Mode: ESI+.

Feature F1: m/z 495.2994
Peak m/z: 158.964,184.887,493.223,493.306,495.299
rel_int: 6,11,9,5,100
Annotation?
Best ion formula, uncertain: C33H39N2O2+. This scan alone may not settle the call. RT = 580 s

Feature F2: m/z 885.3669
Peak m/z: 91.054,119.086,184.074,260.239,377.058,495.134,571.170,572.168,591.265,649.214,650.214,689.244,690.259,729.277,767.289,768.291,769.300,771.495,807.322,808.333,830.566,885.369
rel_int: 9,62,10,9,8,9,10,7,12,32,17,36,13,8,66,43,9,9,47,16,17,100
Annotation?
Tentatively CC(C)(c1ccccc1)c1ccc(OP2(=O)OCC3(CO2)COP(=O)(Oc2ccc(C(C)(C)c4ccccc4)cc2C(C)(C)c2ccccc2)OC3)c(C(C)(C)c2ccccc2)c1 (C53H58O8P2, [M+H]+). RT = 578 s.
Structure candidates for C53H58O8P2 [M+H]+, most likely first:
CC(C)(c1ccccc1)c1ccc(OP2(=O)OCC3(CO2)COP(=O)(Oc2ccc(C(C)(C)c4ccccc4)cc2C(C)(C)c2ccccc2)OC3)c(C(C)(C)c2ccccc2)c1: 0.52
not listed: 0.48
Peak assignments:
885.369: C53H59O8P2+ (precursor)
808.333: C47H54O8P2+•
807.322: C47H53O8P2+ (loss of C6H6)
769.300: C51H47O3P2+
768.291: C51H46O3P2+•
729.277: C41H47O8P2+
650.214: C42H36O3P2+•
572.168: C36H30O3P2+•
571.170: C36H28O5P+
184.074: C9H12O4+•
119.086: C9H11+
91.054: C7H7+

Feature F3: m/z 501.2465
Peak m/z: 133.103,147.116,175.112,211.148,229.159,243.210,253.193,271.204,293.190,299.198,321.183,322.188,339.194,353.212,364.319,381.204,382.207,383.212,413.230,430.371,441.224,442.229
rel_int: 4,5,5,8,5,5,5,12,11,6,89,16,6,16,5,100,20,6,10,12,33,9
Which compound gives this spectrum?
Ion C26H38NaO8+, likely [M+Na]+ of C26H38O8; structure open. RT = 477 s.
Peak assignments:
441.224: C24H34NaO6+ (loss of C2H4O2)
413.230: C23H34NaO5+ (loss of C3H4O3)
381.204: C22H30NaO4+
353.212: C23H29O3+
339.194: C20H28NaO3+
321.183: C20H26NaO2+
299.198: C18H28NaO2+
293.190: C21H25O+
271.204: C17H28NaO+
229.159: C16H21O+
211.148: C16H19+
175.112: C12H15O+

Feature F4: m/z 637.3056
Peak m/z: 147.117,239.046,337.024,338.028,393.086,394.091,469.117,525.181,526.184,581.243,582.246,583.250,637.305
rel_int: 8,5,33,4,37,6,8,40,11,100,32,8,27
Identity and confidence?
Best ion formula, uncertain: C33H51O8P2+. RT = 521 s.
Structure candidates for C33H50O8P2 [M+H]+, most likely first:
CC(C)(C)c1ccc(OP2(=O)OCC3(CO2)COP(=O)(Oc2ccc(C(C)(C)C)cc2C(C)(C)C)OC3)c(C(C)(C)C)c1: 0.47
not listed: 0.53
Peak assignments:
637.305: C33H51O8P2+ (precursor)
581.243: C29H43O8P2+ (loss of C4H8)
525.181: C25H35O8P2+
469.117: C21H27O8P2+
393.086: C15H23O8P2+
337.024: C11H15O8P2+
147.117: C11H15+

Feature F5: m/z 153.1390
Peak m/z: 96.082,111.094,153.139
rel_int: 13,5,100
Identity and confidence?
Best ion formula, uncertain: C9H17N2+. This scan alone may not settle the call. RT = 591 s

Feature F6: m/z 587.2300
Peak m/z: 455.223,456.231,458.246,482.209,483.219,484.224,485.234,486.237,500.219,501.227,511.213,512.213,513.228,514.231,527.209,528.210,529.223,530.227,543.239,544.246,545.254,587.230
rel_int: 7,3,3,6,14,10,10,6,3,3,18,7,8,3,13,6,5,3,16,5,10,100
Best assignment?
Mass differences fit CO2 to 543.239, C2H4O2 to 527.209, C2H2O3 to 513.228, C3H2O3 to 501.227. RT = 539 s

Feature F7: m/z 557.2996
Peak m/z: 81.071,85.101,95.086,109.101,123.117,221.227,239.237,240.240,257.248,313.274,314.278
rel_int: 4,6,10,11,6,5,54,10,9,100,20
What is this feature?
A weak lead: SQMG 16:0, C25H48O11S, [M+H]+. RT = 442 s.
Peak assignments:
313.274: C19H37O3+
257.248: C16H33O2+
239.237: C16H31O+
221.227: C16H29+
123.117: C9H15+
109.101: C8H13+
95.086: C7H11+
85.101: C6H13+
81.071: C6H9+

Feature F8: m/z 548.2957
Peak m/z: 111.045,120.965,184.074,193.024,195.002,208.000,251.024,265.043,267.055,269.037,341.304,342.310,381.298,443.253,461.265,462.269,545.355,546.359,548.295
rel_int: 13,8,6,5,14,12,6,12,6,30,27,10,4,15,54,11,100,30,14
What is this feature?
Composition C24H48NNaO9P+; not identified further. RT = 460 s

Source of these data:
Organism or sample type: Kyphosus
Acquired on: maXis
Study design: Untargeted LC-MS/MS of digesta from gut subsections of Kyphosus fish (stomach, midgut, hindgut, pyloric caeca) to describe how gut metabolomes change along the gastrointestinal tract. The design is observational, with five fish sampled at several gut positions, paired with 16S microbiota profiling.
Sample: extract: 50% MeOH/H2O; material: gut digesta; method: polar C18, ESI positive, DDA, maXis HD; gut section: midgut 1
Data set: Fishgut Samples from Kona June 2019
Tags: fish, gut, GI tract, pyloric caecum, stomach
